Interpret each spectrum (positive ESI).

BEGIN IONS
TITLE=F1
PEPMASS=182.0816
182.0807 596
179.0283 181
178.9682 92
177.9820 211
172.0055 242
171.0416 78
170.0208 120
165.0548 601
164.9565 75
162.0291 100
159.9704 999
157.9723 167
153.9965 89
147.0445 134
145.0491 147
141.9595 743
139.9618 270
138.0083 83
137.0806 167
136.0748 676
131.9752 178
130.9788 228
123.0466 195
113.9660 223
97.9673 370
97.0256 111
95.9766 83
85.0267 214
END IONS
The ion is C9H12NO3+. A better scan would help confirm this. Some main peaks are unassigned, so the spectrum may be mixed. Eluted at 28 s.

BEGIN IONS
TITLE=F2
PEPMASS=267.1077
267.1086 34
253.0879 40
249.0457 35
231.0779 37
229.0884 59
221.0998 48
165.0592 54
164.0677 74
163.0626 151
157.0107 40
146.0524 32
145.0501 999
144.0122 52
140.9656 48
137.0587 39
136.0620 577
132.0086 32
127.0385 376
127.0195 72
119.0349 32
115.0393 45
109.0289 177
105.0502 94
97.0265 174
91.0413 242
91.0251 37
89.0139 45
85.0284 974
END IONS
The ion is C10H19O8+. A better scan would help confirm this. Eluted at 24 s.
Peaks: 85.0284: C4H5O2+; 109.0289: C6H5O2+; 115.0393: C5H7O3+; 127.0385: C6H7O3+; 145.0501: C6H9O4+; 267.1086: C10H19O8+ precursor

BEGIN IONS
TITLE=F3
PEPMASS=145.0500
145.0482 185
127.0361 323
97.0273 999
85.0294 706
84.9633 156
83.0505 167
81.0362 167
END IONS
Ion formula probably C6H9O4+. A better scan would help confirm this. Eluted at 33 s.

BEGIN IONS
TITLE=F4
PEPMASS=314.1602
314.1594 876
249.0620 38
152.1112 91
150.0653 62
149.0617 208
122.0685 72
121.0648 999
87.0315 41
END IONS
The ion is C15H24NO6+. A better scan would help confirm this. Eluted at 24 s.
Peaks: 121.0648: C8H9O+; 314.1594: C15H24NO6+ precursor

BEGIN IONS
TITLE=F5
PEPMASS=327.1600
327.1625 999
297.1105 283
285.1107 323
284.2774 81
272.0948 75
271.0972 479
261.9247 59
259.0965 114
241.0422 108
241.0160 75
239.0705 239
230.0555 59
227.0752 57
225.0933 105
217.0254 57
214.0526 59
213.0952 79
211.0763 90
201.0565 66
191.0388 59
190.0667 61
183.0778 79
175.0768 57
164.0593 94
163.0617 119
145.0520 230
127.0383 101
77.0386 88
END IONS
Neutral losses: C4H8 to 271.0972, C5H8 to 259.0965. Fragments with one fitting formula: 77.0386 C6H5+. Eluted at 26 s.

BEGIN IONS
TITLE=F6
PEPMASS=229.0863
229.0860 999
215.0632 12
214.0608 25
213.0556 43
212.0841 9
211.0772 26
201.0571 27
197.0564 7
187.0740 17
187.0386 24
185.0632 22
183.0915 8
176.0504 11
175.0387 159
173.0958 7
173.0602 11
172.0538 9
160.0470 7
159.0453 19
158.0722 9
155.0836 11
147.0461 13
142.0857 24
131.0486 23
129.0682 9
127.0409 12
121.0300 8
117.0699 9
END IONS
The ion is C14H13O3+. Likely class: Coumarins and derivatives. Eluted at 20 s.
Peaks: 117.0699: C9H9+; 131.0486: C9H7O+; 173.0602: C11H9O2+; 173.0958: C12H13O+; 175.0387: C10H7O3+; 187.0386: C11H7O3+; 213.0556: C13H9O3+; 229.0860: C14H13O3+ precursor
Possible structures (probability): Marmesin, CC(C)(O)C1Cc2cc3ccc(=O)oc3cc2O1 as [M+H-H2O]+: 0.26; angenomalin, C=C(C)C1Cc2c(ccc3ccc(=O)oc23)O1 as [M+H]+: 0.19; 2-prop-1-en-2-yl-2,3-dihydrofuro[2,3-g]chromen-6-one, C=C(C)C1Cc2cc3oc(=O)ccc3cc2O1 as [M+H]+: 0.17; none of these: 0.38

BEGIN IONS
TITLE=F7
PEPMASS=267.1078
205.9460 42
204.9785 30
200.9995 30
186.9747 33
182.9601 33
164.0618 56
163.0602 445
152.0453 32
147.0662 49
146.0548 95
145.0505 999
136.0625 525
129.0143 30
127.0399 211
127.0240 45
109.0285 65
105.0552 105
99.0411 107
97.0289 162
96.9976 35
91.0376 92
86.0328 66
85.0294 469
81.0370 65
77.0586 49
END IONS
The ion is C10H19O8+. A better scan would help confirm this. Eluted at 23 s.
Peaks: 85.0294: C4H5O2+; 97.0289: C5H5O2+; 105.0552: C4H9O3+; 109.0285: C6H5O2+; 127.0240: C2H7O6+; 127.0399: C6H7O3+; 145.0505: C6H9O4+; 147.0662: C6H11O4+; 163.0602: C6H11O5+

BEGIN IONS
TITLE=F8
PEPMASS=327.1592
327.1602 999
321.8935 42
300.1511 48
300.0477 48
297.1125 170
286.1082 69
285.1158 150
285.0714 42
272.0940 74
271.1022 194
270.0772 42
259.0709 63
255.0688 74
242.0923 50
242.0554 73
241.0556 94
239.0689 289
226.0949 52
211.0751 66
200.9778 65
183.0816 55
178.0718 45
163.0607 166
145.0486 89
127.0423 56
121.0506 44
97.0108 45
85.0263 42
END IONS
Ion formula probably C20H23O4+. Eluted at 27 s.

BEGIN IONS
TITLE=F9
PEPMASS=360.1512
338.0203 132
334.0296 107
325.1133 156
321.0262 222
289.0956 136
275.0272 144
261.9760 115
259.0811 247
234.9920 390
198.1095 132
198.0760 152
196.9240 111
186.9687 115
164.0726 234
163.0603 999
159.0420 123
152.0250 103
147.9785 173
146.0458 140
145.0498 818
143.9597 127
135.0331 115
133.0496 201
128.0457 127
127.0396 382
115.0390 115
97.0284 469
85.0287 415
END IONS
Ion formula probably C12H26NO11+. Eluted at 23 s.
Peaks: 85.0287: C4H5O2+; 97.0284: C5H5O2+; 115.0390: C5H7O3+; 127.0396: C6H7O3+; 133.0496: C5H9O4+; 145.0498: C6H9O4+; 163.0603: C6H11O5+; 198.0760: C9H12NO4+; 259.0811: C11H15O7+; 325.1133: C12H21O10+

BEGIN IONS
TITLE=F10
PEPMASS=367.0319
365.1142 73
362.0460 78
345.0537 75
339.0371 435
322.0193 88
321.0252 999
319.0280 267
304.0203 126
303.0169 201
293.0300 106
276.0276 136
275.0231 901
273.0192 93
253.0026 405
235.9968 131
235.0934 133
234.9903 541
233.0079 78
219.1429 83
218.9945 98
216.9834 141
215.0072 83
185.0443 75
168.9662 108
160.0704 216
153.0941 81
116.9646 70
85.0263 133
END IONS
Neutral losses: CO to 339.0371, CH4S to 319.0280, CH2O2 + H2O to 303.0169, C5H8O4 to 234.9903. Eluted at 33 s.

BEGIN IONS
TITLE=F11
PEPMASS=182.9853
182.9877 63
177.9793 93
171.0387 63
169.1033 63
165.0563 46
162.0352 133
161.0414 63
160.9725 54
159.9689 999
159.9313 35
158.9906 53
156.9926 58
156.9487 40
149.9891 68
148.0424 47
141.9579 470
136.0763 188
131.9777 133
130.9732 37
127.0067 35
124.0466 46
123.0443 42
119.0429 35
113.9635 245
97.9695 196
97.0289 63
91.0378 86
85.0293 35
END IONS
Likely inorganic or metal-containing ion. Eluted at 29 s.

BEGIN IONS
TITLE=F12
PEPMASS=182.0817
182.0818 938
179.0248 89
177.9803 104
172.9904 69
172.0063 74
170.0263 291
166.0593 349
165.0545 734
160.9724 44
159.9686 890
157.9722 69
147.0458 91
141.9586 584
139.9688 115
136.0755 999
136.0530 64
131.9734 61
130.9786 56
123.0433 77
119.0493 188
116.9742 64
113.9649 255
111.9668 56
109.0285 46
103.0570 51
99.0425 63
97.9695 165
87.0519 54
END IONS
C9H11NO3, seen as [M+H]+; assigned to Tyrosine, NC(Cc1ccc(O)cc1)C(=O)O. Eluted at 26 s.

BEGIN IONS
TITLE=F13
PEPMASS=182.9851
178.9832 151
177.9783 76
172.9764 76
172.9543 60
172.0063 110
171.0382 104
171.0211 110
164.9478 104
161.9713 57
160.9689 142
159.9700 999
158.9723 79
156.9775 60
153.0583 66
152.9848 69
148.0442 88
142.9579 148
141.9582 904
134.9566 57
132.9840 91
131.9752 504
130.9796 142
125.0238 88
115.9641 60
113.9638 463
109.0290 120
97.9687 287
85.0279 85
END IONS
Likely inorganic or metal-containing ion. Eluted at 32 s.

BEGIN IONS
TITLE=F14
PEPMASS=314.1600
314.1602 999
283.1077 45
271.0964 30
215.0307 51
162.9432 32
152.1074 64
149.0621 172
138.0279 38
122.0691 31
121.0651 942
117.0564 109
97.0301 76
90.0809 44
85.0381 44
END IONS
Ion formula probably C15H24NO6+. A better scan would help confirm this. Eluted at 26 s.
Peaks: 121.0651: C8H9O+; 152.1074: C9H14NO+; 314.1602: C15H24NO6+ precursor

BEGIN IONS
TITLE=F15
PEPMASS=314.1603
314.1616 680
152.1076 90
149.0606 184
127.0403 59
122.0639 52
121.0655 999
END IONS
Ion formula probably C15H24NO6+. A better scan would help confirm this. Eluted at 25 s.
Peaks: 121.0655: C8H9O+; 149.0606: C9H9O2+; 152.1076: C9H14NO+; 314.1616: C15H24NO6+ precursor

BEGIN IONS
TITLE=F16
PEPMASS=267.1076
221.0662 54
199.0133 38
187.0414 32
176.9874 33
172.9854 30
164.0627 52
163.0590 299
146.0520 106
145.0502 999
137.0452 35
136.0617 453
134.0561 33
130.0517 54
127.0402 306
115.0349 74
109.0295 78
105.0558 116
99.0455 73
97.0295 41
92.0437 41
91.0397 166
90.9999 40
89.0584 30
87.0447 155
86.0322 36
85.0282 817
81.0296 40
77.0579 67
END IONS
The ion is C10H19O8+. A better scan would help confirm this. Eluted at 25 s.
Peaks: 85.0282: C4H5O2+; 87.0447: C4H7O2+; 91.0397: C3H7O3+; 97.0295: C5H5O2+; 109.0295: C6H5O2+; 145.0502: C6H9O4+; 221.0662: C8H13O7+

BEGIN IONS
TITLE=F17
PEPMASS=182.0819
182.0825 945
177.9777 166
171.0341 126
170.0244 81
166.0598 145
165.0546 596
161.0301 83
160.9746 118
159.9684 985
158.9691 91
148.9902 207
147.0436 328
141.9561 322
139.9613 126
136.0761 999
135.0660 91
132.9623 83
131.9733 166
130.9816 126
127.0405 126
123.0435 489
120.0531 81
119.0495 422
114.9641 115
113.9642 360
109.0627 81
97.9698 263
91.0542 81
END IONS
The ion is C9H12NO3+. A better scan would help confirm this. Eluted at 25 s.

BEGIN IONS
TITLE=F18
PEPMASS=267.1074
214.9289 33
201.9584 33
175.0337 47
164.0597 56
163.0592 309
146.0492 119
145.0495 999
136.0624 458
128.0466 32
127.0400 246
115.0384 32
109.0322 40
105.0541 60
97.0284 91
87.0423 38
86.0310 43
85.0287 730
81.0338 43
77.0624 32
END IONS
The ion is C10H19O8+. A better scan would help confirm this. Eluted at 22 s.
Peaks: 81.0338: C5H5O+; 85.0287: C4H5O2+; 97.0284: C5H5O2+; 105.0541: C4H9O3+; 127.0400: C6H7O3+; 145.0495: C6H9O4+

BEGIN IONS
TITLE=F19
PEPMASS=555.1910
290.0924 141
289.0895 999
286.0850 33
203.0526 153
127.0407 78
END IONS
Ion formula probably C20H36NaO16+. Eluted at 23 s.
Peaks: 203.0526: C6H12NaO6+; 289.0895: C10H18NaO8+

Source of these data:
Sample origin: Citrus sinensis
Acquired on: maXis 4G
Preparation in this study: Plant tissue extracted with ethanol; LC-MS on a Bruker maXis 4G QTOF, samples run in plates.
Strain: Valencia
Material: Budwood
Genotype: rootstock: Swingle
Hlb disease rating: 2
Health: Unclassified
Dataset: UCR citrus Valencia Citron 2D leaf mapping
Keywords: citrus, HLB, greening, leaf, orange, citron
